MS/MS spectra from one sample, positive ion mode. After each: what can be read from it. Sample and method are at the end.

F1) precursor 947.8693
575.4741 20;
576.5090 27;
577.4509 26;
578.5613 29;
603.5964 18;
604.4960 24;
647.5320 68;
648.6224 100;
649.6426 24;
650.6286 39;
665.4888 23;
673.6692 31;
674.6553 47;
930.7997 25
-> Ion formula probably C59H115N2O6+. This ion alone may not settle the call. Retention 1728 s.

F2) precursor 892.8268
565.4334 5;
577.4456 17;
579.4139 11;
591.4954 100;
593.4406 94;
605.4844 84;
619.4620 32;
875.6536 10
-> Ion formula C56H110NO6+; adduct and structure open. A better scan would help confirm this. Some main peaks are unassigned, so the spectrum may be mixed. Retention 1711 s.

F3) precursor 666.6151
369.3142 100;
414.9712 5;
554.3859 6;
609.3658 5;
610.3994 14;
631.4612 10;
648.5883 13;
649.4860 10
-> Tentatively the lipid CE 18:2 (C45H76O2, [M+NH4]+). A better scan would help confirm this. Retention 1718 s.
Assigned peaks: m/z 369.3142 C26H41O+

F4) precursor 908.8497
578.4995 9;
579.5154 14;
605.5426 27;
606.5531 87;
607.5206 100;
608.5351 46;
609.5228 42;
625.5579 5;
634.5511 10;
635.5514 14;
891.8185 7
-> Ion formula C57H112NO6+; adduct and structure open. The selected precursor is its M+2 isotope peak. Retention 1726 s.

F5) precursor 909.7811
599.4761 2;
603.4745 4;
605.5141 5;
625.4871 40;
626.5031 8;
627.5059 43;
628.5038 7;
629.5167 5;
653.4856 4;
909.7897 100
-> Ion formula C57H106NaO6+; adduct and structure open. A better scan would help confirm this. Retention 1709 s.

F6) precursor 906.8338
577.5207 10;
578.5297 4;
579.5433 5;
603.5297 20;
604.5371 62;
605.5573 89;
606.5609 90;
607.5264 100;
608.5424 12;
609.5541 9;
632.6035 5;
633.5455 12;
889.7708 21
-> Ion formula probably C57H110NO6+. The selected precursor is its M+2 isotope peak. Retention 1706 s.

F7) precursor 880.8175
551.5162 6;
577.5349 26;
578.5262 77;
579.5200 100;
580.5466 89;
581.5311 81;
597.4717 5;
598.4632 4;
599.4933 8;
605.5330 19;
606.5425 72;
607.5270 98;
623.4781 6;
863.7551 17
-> Ion formula probably C55H108NO6+. The selected precursor is its M+2 isotope peak. Retention 1708 s.

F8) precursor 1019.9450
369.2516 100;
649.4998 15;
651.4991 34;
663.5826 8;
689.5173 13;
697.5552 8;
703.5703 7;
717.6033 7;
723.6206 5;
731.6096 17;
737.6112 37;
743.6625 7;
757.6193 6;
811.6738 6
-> Ion formula probably C72H123O2+. A better scan would help confirm this. Some main peaks are unassigned, so the spectrum may be mixed. Retention 1722 s.

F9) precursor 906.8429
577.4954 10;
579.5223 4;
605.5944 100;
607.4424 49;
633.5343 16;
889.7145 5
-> Ion formula probably C57H112NO6+. A better scan would help confirm this. Retention 1724 s.

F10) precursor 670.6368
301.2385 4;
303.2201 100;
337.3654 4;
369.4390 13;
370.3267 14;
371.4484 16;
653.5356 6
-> Ion formula probably C45H82NO2+. The selected precursor is its M+2 isotope peak. Retention 1725 s.

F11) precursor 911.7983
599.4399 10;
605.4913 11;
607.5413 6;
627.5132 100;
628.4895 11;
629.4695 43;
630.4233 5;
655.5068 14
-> Ion formula C57H108NaO6+; adduct and structure open. A better scan would help confirm this. Retention 1727 s.

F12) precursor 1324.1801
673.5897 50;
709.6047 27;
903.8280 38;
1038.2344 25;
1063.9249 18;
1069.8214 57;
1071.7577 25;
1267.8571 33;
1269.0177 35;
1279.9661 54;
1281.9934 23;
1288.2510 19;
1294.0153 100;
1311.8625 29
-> Ion formula probably C90H156NaO4+. This ion alone may not settle the call. Retention 1725 s.

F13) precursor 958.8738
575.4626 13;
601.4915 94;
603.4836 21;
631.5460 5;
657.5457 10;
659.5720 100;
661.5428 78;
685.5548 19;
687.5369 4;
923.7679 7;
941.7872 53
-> Ion formula probably C61H116NO6+. Some main peaks are unassigned, so the spectrum may be mixed. Retention 1727 s.

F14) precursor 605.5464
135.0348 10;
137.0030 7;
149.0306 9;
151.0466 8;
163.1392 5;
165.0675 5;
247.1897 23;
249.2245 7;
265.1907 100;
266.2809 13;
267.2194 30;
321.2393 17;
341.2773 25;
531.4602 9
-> Ion formula C39H73O4+; adduct and structure open. A better scan would help confirm this. Retention 1701 s.

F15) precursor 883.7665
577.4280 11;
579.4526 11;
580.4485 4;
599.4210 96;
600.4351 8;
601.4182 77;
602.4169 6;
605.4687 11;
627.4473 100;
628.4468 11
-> Ion formula C55H104NaO6+; adduct and structure open. A better scan would help confirm this. Some main peaks are unassigned, so the spectrum may be mixed. Retention 1702 s.

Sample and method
Mass spectrometer: LTQ Velos ETD
Study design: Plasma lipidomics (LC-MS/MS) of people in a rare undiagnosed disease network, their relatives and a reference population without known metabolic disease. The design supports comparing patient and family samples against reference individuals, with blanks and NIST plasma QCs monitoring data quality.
Run type: pooled QC
Method: LC-MS/MS lipidomics positive mode
Title: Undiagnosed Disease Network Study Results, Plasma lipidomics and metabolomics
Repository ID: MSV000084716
